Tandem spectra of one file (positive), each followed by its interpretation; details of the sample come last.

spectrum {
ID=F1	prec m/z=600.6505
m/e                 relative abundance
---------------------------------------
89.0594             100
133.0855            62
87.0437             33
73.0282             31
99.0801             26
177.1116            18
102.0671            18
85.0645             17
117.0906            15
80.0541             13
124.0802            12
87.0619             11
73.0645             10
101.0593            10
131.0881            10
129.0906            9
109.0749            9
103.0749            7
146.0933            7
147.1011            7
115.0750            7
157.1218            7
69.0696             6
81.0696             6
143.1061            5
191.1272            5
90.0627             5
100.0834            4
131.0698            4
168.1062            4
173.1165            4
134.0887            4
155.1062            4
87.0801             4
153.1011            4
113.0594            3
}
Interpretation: By mass alone: 157.1218 C9H17O2+, 147.1011 C7H15O3+, 143.1061 C8H15O2+, 129.0906 C7H13O2+, 117.0906 C6H13O2+, 115.0750 C6H11O2+, 103.0749 C5H11O2+, 101.0593 C5H9O2+, 99.0801 C6H11O+, 89.0594 C4H9O2+, 87.0437 C4H7O2+, 85.0645 C5H9O+, 81.0696 C6H9+, 73.0645 C4H9O+, 73.0282 C3H5O2+, 69.0696 C5H9+. RT = 5.0 min

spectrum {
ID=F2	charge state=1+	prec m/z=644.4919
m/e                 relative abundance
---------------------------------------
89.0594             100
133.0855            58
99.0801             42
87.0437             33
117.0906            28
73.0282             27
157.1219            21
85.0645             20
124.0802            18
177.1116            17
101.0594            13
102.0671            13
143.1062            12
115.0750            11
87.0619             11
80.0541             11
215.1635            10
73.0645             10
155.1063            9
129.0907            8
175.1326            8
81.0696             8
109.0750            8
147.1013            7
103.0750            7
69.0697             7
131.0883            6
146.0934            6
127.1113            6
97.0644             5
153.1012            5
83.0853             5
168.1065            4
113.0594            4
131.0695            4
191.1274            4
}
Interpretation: Ion formula probably C32H70NO11+. RT = 5.0 min.
Assigned peaks: m/z 215.1635 C12H23O3+; m/z 191.1274 C9H19O4+; m/z 177.1116 C8H17O4+; m/z 175.1326 C9H19O3+; m/z 157.1219 C9H17O2+; m/z 155.1063 C9H15O2+; m/z 147.1013 C7H15O3+; m/z 143.1062 C8H15O2+; m/z 131.0695 C6H11O3+; m/z 129.0907 C7H13O2+; m/z 127.1113 C8H15O+; m/z 117.0906 C6H13O2+; m/z 115.0750 C6H11O2+; m/z 113.0594 C6H9O2+; m/z 103.0750 C5H11O2+; m/z 101.0594 C5H9O2+; m/z 99.0801 C6H11O+; m/z 97.0644 C6H9O+; m/z 89.0594 C4H9O2+; m/z 87.0437 C4H7O2+; m/z 85.0645 C5H9O+; m/z 83.0853 C6H11+; m/z 81.0696 C6H9+; m/z 73.0645 C4H9O+; m/z 73.0282 C3H5O2+; m/z 69.0697 C5H9+

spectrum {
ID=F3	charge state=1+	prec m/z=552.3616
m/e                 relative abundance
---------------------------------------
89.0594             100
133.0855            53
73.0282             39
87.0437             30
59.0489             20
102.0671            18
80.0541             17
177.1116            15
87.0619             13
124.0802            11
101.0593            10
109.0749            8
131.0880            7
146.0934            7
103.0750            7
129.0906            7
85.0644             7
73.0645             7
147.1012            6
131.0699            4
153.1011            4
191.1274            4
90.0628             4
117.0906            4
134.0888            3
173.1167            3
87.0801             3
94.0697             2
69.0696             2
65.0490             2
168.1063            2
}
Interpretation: Formula candidates: C29H50N3O7+ (score 0.11, explains 79%). By mass alone: 147.1012 C7H15O3+, 129.0906 C7H13O2+, 103.0750 C5H11O2+, 101.0593 C5H9O2+, 89.0594 C4H9O2+, 87.0437 C4H7O2+, 85.0644 C5H9O+, 73.0645 C4H9O+, 73.0282 C3H5O2+, 59.0489 C3H7O+. RT = 5.0 min

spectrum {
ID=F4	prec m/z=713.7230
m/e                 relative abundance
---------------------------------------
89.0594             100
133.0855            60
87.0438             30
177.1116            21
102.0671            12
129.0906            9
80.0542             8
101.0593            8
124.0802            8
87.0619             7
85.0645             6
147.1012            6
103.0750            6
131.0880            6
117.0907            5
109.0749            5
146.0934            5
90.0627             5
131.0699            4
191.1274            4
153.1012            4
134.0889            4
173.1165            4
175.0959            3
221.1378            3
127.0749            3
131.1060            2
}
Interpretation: By mass alone: 147.1012 C7H15O3+, 129.0906 C7H13O2+, 117.0907 C6H13O2+, 103.0750 C5H11O2+, 101.0593 C5H9O2+, 89.0594 C4H9O2+, 87.0438 C4H7O2+, 85.0645 C5H9O+. RT = 5.0 min

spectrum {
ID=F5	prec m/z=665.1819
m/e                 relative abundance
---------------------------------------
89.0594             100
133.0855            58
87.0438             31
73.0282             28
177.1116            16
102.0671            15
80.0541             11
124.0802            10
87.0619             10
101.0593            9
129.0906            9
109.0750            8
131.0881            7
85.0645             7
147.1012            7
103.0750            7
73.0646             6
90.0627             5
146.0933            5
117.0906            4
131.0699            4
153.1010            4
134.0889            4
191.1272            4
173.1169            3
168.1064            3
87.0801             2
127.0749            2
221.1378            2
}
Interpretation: Formula candidates: C32H34NaO14+ (score 0.34, explains 77%). By mass alone: 147.1012 C7H15O3+, 129.0906 C7H13O2+, 103.0750 C5H11O2+, 101.0593 C5H9O2+, 89.0594 C4H9O2+, 87.0438 C4H7O2+, 85.0645 C5H9O+, 73.0646 C4H9O+, 73.0282 C3H5O2+. RT = 5.0 min

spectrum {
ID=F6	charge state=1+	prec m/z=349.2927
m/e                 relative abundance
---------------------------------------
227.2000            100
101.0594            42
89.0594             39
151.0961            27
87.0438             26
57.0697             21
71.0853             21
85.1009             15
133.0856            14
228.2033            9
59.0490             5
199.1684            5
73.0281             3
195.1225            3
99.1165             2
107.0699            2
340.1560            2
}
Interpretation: Ion formula probably C19H41O5+. Class: Organooxygen compounds. RT = 5.0 min.
Assigned peaks: m/z 151.0961 C6H15O4+; m/z 101.0594 C5H9O2+; m/z 87.0438 C4H7O2+; m/z 85.1009 C6H13+; m/z 71.0853 C5H11+; m/z 59.0490 C3H7O+; m/z 57.0697 C4H9+

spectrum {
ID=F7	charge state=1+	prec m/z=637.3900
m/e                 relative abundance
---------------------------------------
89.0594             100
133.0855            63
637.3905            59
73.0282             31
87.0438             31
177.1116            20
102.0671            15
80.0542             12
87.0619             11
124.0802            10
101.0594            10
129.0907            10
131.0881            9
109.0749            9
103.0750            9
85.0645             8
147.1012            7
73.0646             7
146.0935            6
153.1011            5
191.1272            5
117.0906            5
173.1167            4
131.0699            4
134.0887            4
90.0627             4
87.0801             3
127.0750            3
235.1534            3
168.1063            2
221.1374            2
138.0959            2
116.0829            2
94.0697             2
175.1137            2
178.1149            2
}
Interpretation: Ion formula probably C33H58NaO10+. The call may need more than this one scan. RT = 5.0 min.
Assigned peaks: m/z 637.3905 C33H58NaO10+ (precursor); m/z 191.1272 C9H19O4+; m/z 177.1116 C8H17O4+; m/z 173.1167 C9H17O3+; m/z 147.1012 C7H15O3+; m/z 131.0699 C6H11O3+; m/z 129.0907 C7H13O2+; m/z 117.0906 C6H13O2+; m/z 103.0750 C5H11O2+; m/z 101.0594 C5H9O2+; m/z 89.0594 C4H9O2+; m/z 87.0438 C4H7O2+; m/z 85.0645 C5H9O+; m/z 73.0646 C4H9O+; m/z 73.0282 C3H5O2+

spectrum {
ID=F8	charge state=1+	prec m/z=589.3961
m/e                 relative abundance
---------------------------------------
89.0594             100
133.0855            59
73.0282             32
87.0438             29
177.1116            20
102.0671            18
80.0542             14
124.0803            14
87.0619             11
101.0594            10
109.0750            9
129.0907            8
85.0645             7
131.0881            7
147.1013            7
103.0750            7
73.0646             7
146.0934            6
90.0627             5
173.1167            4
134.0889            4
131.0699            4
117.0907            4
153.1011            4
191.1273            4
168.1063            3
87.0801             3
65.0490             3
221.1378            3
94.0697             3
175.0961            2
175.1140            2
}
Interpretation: Formula candidates: C30H58N2O7P+ (score 0.09, explains 76%). By mass alone: 147.1013 C7H15O3+, 129.0907 C7H13O2+, 103.0750 C5H11O2+, 101.0594 C5H9O2+, 89.0594 C4H9O2+, 87.0438 C4H7O2+, 85.0645 C5H9O+, 73.0646 C4H9O+, 73.0282 C3H5O2+. RT = 5.0 min

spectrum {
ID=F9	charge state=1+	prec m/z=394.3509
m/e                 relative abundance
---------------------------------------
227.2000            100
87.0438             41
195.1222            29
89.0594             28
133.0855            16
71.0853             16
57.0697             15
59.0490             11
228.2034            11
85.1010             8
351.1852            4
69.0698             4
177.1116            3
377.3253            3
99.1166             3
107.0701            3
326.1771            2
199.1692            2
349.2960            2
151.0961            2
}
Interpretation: Ion formula probably C21H48NO5+. RT = 5.1 min.
Assigned peaks: m/z 195.1222 C8H19O5+; m/z 87.0438 C4H7O2+; m/z 85.1010 C6H13+; m/z 71.0853 C5H11+; m/z 59.0490 C3H7O+; m/z 57.0697 C4H9+

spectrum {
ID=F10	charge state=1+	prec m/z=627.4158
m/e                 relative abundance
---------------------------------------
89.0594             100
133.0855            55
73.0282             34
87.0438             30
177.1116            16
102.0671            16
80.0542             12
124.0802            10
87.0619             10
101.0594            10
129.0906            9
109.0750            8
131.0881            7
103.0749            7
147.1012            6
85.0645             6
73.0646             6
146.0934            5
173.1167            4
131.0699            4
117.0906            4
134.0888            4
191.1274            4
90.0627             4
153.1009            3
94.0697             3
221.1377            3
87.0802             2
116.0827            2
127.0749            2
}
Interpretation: By mass alone: 147.1012 C7H15O3+, 129.0906 C7H13O2+, 103.0749 C5H11O2+, 101.0594 C5H9O2+, 89.0594 C4H9O2+, 87.0438 C4H7O2+, 85.0645 C5H9O+, 73.0646 C4H9O+, 73.0282 C3H5O2+. RT = 5.1 min

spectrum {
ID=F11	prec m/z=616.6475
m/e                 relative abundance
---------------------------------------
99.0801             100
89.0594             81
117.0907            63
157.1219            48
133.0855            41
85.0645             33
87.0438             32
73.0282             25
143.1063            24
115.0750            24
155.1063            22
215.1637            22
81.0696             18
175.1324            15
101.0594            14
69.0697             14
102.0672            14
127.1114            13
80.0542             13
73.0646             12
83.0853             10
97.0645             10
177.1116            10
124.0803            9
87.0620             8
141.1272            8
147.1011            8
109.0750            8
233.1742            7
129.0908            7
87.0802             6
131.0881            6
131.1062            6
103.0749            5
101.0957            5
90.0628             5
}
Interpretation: By mass alone: 157.1219 C9H17O2+, 155.1063 C9H15O2+, 147.1011 C7H15O3+, 143.1063 C8H15O2+, 141.1272 C9H17O+, 131.1062 C7H15O2+, 129.0908 C7H13O2+, 127.1114 C8H15O+, 117.0907 C6H13O2+, 115.0750 C6H11O2+, 103.0749 C5H11O2+, 101.0957 C6H13O+, 101.0594 C5H9O2+, 99.0801 C6H11O+, 97.0645 C6H9O+, 89.0594 C4H9O2+, 87.0802 C5H11O+, 87.0438 C4H7O2+, 85.0645 C5H9O+, 83.0853 C6H11+, 81.0696 C6H9+, 73.0646 C4H9O+, 73.0282 C3H5O2+, 69.0697 C5H9+. RT = 5.2 min

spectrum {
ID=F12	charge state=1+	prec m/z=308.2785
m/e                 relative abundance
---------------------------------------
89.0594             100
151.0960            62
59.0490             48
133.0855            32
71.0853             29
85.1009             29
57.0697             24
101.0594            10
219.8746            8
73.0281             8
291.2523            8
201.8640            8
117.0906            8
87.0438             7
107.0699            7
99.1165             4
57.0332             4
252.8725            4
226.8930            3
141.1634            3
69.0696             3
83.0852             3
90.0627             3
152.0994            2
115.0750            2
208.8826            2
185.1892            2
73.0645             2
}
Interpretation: [M+NH4]+ of C16H34O4; a weak lead is 2-[2-(2-decoxyethoxy)ethoxy]ethanol, CCCCCCCCCCOCCOCCOCCO or something close to it. Class: Organooxygen compounds. RT = 5.2 min.
Assigned peaks: m/z 291.2523 C16H35O4+ loss of NH3; m/z 151.0960 C6H15O4+; m/z 117.0906 C6H13O2+; m/z 107.0699 C4H11O3+; m/z 101.0594 C5H9O2+; m/z 99.1165 C7H15+; m/z 87.0438 C4H7O2+; m/z 85.1009 C6H13+; m/z 73.0281 C3H5O2+; m/z 71.0853 C5H11+; m/z 59.0490 C3H7O+; m/z 57.0697 C4H9+
Candidates for C16H34O4 [M+NH4]+, with the chance of each: 2-[2-(2-decoxyethoxy)ethoxy]ethanol, CCCCCCCCCCOCCOCCOCCO 14%; other 86%

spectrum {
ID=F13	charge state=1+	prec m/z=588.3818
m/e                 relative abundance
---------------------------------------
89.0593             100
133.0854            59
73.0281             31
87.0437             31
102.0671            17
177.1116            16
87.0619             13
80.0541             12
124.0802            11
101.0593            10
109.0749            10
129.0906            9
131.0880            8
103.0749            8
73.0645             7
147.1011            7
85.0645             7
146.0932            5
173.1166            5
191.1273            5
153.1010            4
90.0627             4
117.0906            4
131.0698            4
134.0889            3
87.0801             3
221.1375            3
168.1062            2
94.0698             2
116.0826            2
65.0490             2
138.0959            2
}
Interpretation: By mass alone: 147.1011 C7H15O3+, 129.0906 C7H13O2+, 103.0749 C5H11O2+, 101.0593 C5H9O2+, 89.0593 C4H9O2+, 87.0437 C4H7O2+, 85.0645 C5H9O+, 73.0645 C4H9O+, 73.0281 C3H5O2+. RT = 5.2 min

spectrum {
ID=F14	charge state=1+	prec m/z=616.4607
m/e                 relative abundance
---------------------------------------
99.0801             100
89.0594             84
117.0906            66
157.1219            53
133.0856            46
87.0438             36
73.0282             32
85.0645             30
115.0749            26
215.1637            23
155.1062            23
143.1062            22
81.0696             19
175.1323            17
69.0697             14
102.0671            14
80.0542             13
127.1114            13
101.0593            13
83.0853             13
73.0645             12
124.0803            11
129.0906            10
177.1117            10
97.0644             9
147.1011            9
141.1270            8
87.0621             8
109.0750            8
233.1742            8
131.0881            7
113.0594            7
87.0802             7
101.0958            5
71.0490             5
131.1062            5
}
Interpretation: Likely formula C30H62O11 ([M+NH4]+, ion C30H66NO11+). RT = 5.2 min.
Assigned peaks: m/z 233.1742 C12H25O4+; m/z 215.1637 C12H23O3+; m/z 177.1117 C8H17O4+; m/z 175.1323 C9H19O3+; m/z 157.1219 C9H17O2+; m/z 155.1062 C9H15O2+; m/z 147.1011 C7H15O3+; m/z 143.1062 C8H15O2+; m/z 141.1270 C9H17O+; m/z 131.1062 C7H15O2+; m/z 129.0906 C7H13O2+; m/z 127.1114 C8H15O+; m/z 117.0906 C6H13O2+; m/z 115.0749 C6H11O2+; m/z 113.0594 C6H9O2+; m/z 101.0958 C6H13O+; m/z 101.0593 C5H9O2+; m/z 99.0801 C6H11O+; m/z 97.0644 C6H9O+; m/z 89.0594 C4H9O2+; m/z 87.0802 C5H11O+; m/z 87.0438 C4H7O2+; m/z 85.0645 C5H9O+; m/z 83.0853 C6H11+; m/z 81.0696 C6H9+; m/z 73.0645 C4H9O+; m/z 73.0282 C3H5O2+; m/z 71.0490 C4H7O+; m/z 69.0697 C5H9+

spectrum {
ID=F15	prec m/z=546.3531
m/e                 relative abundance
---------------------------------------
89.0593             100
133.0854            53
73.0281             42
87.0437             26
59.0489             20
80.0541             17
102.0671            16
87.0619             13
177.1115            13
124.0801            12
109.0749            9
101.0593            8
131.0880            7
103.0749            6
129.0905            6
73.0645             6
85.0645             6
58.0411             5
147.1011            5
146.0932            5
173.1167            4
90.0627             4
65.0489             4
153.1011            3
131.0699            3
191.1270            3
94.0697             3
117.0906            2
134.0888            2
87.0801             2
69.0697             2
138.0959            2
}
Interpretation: Ion formula probably C30H48N3O6+. RT = 5.2 min.
Assigned peaks: m/z 173.1167 C9H17O3+; m/z 147.1011 C7H15O3+; m/z 129.0905 C7H13O2+; m/z 109.0749 C6H9N2+; m/z 103.0749 C5H11O2+; m/z 101.0593 C5H9O2+; m/z 87.0437 C4H7O2+; m/z 85.0645 C5H9O+; m/z 73.0645 C4H9O+; m/z 73.0281 C3H5O2+; m/z 59.0489 C3H7O+
Candidates for C30H47N3O6 [M+H]+, with the chance of each: CC(CCC(=O)O)C1CCC2C3C(O)CC4CC(NC(Cc5cnc[nH]5)C(=O)O)CCC4(C)C3CC(O)C12C 11%; His-CA, CC(CCC(=O)NC(Cc1cnc[nH]1)C(=O)O)C1CCC2C3C(O)CC4CC(O)CCC4(C)C3CC(O)C12C 4%; other 85%

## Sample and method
Organism: Archangium primigenium
MS platform: Orbitrap Fusion
Method: Orbitrap Fusion
Data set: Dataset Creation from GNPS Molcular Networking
Keywords: Archangium
